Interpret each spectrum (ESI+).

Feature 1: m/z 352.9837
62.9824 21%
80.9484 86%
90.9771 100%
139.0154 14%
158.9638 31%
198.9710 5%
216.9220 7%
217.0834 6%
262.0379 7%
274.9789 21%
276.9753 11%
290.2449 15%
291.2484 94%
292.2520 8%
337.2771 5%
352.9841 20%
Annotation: Likely inorganic or metal-containing ion. Estimated probability 0.80. RT = 4724 s

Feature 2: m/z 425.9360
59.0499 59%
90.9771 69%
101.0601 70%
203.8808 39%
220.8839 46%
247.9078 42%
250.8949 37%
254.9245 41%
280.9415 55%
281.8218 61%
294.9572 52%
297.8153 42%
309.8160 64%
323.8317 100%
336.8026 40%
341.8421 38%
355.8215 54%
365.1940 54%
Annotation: Likely inorganic or metal-containing ion. Estimated probability 0.80. RT = 4694 s

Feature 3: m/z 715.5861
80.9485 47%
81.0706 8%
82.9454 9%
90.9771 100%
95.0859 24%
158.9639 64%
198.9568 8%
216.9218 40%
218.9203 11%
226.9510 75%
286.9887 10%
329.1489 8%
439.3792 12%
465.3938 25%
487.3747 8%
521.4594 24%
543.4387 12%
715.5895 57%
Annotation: Fragments with one fitting formula: 95.0859 C7H11+, 81.0706 C6H9+. Formula: undetermined. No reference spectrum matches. RT = 4695 s

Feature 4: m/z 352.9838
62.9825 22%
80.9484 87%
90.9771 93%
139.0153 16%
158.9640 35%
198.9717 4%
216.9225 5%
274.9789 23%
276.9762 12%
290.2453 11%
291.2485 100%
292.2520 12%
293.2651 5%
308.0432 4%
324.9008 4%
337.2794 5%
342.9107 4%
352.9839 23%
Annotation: Likely inorganic or metal-containing ion. Estimated probability 0.80. RT = 4760 s

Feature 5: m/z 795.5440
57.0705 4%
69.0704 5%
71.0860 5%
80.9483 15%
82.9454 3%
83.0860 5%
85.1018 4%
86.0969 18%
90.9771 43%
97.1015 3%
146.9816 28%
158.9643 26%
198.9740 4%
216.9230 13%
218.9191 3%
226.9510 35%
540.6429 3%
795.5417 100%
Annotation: Fragments with one fitting formula: 97.1015 C7H13+, 86.0969 C5H12N+, 85.1018 C6H13+, 83.0860 C6H11+, 71.0860 C5H11+, 69.0704 C5H9+, 57.0705 C4H9+. Formula: undetermined. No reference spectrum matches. RT = 4746 s

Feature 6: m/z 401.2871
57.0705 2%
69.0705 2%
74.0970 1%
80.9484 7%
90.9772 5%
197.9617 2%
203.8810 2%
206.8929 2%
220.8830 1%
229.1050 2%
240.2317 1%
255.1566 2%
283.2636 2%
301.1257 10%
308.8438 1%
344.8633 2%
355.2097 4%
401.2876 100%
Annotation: Fragments with one fitting formula: 74.0970 C4H12N+, 69.0705 C5H9+, 57.0705 C4H9+. Formula: undetermined. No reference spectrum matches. RT = 4722 s

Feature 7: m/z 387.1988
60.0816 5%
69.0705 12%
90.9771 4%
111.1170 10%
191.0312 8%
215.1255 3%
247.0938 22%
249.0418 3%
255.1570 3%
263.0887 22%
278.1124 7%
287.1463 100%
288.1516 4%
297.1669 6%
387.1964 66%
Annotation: Fragments with one fitting formula: 111.1170 C8H15+, 69.0705 C5H9+. Formula: undetermined. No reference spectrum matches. RT = 4763 s

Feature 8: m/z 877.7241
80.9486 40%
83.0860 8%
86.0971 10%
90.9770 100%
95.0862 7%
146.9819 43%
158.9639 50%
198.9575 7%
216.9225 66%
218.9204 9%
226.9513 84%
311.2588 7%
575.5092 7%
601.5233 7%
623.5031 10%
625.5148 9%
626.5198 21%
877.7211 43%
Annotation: Fragments with one fitting formula: 95.0862 C7H11+, 86.0971 C5H12N+, 83.0860 C6H11+. Formula: undetermined. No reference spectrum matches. RT = 4711 s

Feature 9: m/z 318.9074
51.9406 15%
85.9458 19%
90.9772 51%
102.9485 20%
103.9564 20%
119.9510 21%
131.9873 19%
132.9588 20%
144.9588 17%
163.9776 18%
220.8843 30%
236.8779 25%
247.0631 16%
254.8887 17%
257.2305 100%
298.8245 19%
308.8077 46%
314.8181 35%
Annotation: Likely inorganic or metal-containing ion. Estimated probability 0.80. RT = 4689 s

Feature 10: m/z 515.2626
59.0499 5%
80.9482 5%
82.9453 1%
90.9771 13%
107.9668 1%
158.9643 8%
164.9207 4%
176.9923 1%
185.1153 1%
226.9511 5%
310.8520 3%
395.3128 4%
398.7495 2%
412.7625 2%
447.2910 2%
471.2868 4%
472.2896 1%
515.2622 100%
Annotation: Fragments with one fitting formula: 59.0499 C3H7O+. Formula: undetermined. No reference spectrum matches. RT = 4693 s

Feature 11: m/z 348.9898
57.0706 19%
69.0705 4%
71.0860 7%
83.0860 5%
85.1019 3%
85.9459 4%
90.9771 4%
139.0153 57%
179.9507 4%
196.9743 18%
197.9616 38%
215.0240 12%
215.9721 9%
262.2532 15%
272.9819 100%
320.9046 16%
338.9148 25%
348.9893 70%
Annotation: Tentatively Tris(1-chloro-2-propyl)phosphate, CC(CCl)OP(=O)(OC(C)CCl)OC(C)CCl (C9H18Cl3O4P, [M+Na]+). Class: Organic phosphoric acids and derivatives. Estimated probability 0.50. RT = 4712 s.
Ranked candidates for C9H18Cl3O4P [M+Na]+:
- Tris(1-chloro-2-propyl)phosphate, CC(CCl)OP(=O)(OC(C)CCl)OC(C)CCl (0.50)
- Tris(3-chloropropyl) phosphate, O=P(OCCCCl)(OCCCCl)OCCCCl (0.08)
- Tris(2-chloropropyl) phosphate, CC(Cl)COP(=O)(OCC(C)Cl)OCC(C)Cl (0.06)
- bis(1-chloropropan-2-yl) 2-chloropropyl phosphate, CC(Cl)COP(=O)(OC(C)CCl)OC(C)CCl (0.04)
- something else (0.32)
Peak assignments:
- 348.9893 C9H18Cl3NaO4P+ (precursor)
- 83.0860 C6H11+
- 71.0860 C5H11+
- 57.0706 C4H9+

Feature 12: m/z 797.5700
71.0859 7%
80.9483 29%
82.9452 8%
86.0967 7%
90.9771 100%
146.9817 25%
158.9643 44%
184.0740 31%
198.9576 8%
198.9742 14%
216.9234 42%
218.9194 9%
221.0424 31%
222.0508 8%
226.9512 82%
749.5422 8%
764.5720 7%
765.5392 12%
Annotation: Fragments with one fitting formula: 86.0967 C5H12N+, 71.0859 C5H11+. Formula: undetermined. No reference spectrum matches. RT = 4735 s

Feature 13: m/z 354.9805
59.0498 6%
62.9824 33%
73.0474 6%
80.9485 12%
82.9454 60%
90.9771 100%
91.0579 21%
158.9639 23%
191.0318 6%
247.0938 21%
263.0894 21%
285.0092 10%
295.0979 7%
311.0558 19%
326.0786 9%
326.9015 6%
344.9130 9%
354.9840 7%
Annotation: Fragments with one fitting formula: 59.0498 C3H7O+. Formula: undetermined. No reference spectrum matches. RT = 4713 s

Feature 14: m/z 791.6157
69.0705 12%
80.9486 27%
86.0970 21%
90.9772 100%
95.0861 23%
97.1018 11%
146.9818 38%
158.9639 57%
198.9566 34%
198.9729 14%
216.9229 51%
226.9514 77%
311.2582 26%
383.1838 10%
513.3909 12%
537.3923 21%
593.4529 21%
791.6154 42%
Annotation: Fragments with one fitting formula: 97.1018 C7H13+, 95.0861 C7H11+, 86.0970 C5H12N+, 69.0705 C5H9+. Formula: undetermined. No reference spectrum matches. RT = 4757 s

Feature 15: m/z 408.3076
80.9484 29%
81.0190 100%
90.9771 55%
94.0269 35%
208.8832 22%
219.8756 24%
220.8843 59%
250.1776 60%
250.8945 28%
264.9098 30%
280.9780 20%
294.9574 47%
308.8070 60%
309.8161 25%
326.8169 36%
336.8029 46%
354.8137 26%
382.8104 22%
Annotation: Formula: undetermined. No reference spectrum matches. RT = 4739 s

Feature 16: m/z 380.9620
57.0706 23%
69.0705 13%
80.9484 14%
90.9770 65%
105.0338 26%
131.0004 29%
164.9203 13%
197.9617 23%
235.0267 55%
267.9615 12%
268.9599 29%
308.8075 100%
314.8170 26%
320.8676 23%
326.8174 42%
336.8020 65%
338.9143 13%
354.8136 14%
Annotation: Likely inorganic or metal-containing ion. Estimated probability 0.80. RT = 4738 s

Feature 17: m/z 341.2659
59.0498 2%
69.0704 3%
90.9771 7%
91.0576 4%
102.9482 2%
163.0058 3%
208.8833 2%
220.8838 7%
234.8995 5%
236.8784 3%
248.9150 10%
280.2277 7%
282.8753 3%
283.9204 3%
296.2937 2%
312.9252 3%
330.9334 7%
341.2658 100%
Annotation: Fragments with one fitting formula: 69.0704 C5H9+, 59.0498 C3H7O+. Formula: undetermined. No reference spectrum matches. RT = 4722 s

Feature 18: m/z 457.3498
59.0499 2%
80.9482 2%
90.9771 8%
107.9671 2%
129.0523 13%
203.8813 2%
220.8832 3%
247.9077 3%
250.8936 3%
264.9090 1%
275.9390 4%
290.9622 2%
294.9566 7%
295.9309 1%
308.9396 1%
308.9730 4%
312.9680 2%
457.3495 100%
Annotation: Fragments with one fitting formula: 59.0499 C3H7O+. Formula: undetermined. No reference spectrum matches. RT = 4732 s

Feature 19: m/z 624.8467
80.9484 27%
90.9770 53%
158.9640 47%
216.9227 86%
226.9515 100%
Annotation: Likely inorganic or metal-containing ion. Estimated probability 0.80. RT = 4713 s

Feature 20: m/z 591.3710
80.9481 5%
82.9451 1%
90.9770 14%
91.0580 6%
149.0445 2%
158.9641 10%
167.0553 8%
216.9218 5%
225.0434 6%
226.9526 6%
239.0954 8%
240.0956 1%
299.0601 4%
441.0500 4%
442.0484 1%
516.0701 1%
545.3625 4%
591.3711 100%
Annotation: Formula: undetermined. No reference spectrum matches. RT = 4704 s

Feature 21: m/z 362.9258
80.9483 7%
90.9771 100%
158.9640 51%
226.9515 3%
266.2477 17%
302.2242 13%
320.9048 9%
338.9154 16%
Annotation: Likely inorganic or metal-containing ion. Estimated probability 0.80. RT = 4743 s

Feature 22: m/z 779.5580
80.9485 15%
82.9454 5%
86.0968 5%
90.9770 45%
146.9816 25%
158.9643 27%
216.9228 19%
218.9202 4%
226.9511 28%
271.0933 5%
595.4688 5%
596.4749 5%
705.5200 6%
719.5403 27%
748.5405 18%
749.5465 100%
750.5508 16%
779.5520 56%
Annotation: Losses from the precursor: C2H4O2 to 719.5403. Fragments with one fitting formula: 86.0968 C5H12N+. Formula: undetermined. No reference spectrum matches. RT = 4728 s

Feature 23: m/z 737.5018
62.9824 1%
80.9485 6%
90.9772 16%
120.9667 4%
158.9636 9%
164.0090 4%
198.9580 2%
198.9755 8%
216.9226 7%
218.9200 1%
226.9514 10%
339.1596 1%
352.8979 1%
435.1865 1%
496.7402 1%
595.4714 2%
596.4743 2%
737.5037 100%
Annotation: Formula: undetermined. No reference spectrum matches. RT = 4733 s

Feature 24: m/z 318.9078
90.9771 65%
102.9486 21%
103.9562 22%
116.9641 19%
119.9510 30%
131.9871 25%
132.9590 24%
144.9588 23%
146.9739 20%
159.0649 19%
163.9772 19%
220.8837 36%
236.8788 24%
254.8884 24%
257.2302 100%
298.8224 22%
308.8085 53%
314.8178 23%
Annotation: Likely inorganic or metal-containing ion. Estimated probability 0.80. RT = 4746 s

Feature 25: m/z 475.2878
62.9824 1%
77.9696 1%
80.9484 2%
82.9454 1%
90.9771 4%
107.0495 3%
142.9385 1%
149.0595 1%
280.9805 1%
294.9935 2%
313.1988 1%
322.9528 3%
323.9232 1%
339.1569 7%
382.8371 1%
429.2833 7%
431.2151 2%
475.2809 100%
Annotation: Losses from the precursor: CH2O2 to 429.2833. Fragments with one fitting formula: 107.0495 C7H7O+. Formula: undetermined. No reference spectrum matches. RT = 4717 s

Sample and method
Source: Bathymodiolus azoricus
Instrument: Q Exactive
Preparation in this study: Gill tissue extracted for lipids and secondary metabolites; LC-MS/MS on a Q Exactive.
This injection: material: gill tissue
Title: Bathymodiolus comp
